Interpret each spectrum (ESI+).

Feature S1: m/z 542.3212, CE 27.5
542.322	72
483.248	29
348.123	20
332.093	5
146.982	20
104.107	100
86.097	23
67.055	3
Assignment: C26H50NNaO7P+; most likely C26H50NO7P as [M+Na]+. No structure assigned. Class: Glycerophospholipids. Estimated probability 0.94.
Annotated peaks: 542.322 C26H50NNaO7P+ precursor | 483.248 C23H41NaO7P+ | 146.982 C2H5NaO4P+ | 104.107 C5H14NO+ | 86.097 C5H12N+

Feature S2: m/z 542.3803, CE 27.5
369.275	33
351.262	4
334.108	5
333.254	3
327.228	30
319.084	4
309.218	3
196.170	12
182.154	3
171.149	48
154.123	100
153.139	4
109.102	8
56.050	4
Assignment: Tentative composition C28H52N3O7+. Estimated probability 0.62.
Annotated peaks: 369.275 C20H37N2O4+ | 327.228 C17H31N2O4+ | 196.170 C12H22NO+ | 171.149 C9H19N2O+ | 154.123 C9H16NO+ | 153.139 C9H17N2+ | 109.102 C8H13+

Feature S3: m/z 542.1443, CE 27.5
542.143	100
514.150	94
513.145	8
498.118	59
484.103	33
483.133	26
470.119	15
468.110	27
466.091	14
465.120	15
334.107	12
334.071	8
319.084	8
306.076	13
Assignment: Precursor loses CO to 514.150. Formula candidates: C30H24NO9+ 0.60. Top candidate: [M+H]+ of C30H23NO9. Assuming C30H24NO9+: peaks explained: 514.150 C29H24NO8+, 498.118 C28H20NO8+, 484.103 C27H18NO8+, 468.110 C27H18NO7+, 466.091 C27H16NO7+, 334.107 C20H16NO4+, 334.071 C19H12NO5+, 306.076 C18H12NO4+. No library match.

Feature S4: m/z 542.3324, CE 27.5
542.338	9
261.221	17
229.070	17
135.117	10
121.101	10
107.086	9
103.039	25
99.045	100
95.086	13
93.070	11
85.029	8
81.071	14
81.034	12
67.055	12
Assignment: Tentative composition C28H48NO9+. Estimated probability 0.55.
Annotated peaks: 542.338 C28H48NO9+ precursor | 261.221 C18H29O+ | 229.070 C10H13O6+ | 135.117 C10H15+ | 121.101 C9H13+ | 107.086 C8H11+ | 103.039 C4H7O3+ | 99.045 C5H7O2+ | 95.086 C7H11+ | 93.070 C7H9+ | 85.029 C4H5O2+ | 81.071 C6H9+ | 81.034 C5H5O+ | 67.055 C5H7+

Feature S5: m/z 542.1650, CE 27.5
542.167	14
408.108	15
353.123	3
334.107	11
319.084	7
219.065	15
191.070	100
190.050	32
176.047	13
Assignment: Formula candidates: C27H28NO11+ 0.80. Assuming C27H28NO11+: assigned ions: 408.108 C22H18NO7+, 334.107 C20H16NO4+, 219.065 C12H11O4+, 191.070 C11H11O3+, 190.050 C10H8NO3+. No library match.

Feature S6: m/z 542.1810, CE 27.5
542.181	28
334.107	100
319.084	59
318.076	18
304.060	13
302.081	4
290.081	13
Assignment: Formula candidates: C31H28NO8+ 0.74. Top candidate: [M+H]+ of C31H27NO8. Assuming C31H28NO8+: fragments: 334.107 C20H16NO4+, 318.076 C19H12NO4+, 304.060 C18H10NO4+, 302.081 C19H12NO3+, 290.081 C18H12NO3+. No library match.

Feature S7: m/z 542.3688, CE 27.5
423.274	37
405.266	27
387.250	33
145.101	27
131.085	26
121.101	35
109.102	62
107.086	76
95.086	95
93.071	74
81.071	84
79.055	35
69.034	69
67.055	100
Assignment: C29H52NO8+; most likely C29H48O8 as [M+NH4]+. No structure assigned. Estimated probability 0.88.
Annotated peaks: 423.274 C24H39O6+ | 145.101 C11H13+ | 131.085 C10H11+ | 121.101 C9H13+ | 109.102 C8H13+ | 107.086 C8H11+ | 95.086 C7H11+ | 93.071 C7H9+ | 81.071 C6H9+ | 79.055 C6H7+ | 69.034 C4H5O+ | 67.055 C5H7+

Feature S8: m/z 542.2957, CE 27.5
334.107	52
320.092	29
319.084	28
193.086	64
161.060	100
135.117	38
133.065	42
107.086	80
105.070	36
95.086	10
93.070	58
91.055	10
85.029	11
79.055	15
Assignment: Tentative composition C27H44NO10+. Estimated probability 0.84.
Annotated peaks: 193.086 C11H13O3+ | 161.060 C10H9O2+ | 135.117 C10H15+ | 133.065 C9H9O+ | 107.086 C8H11+ | 105.070 C8H9+ | 95.086 C7H11+ | 93.070 C7H9+ | 91.055 C7H7+ | 85.029 C4H5O2+ | 79.055 C6H7+

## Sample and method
Source given for the study: Coptis chinensis
Mass spectrometer: Q Exactive
Study: Reference metabolome of Coptis chinensis, several tissues, redundant spectra removed
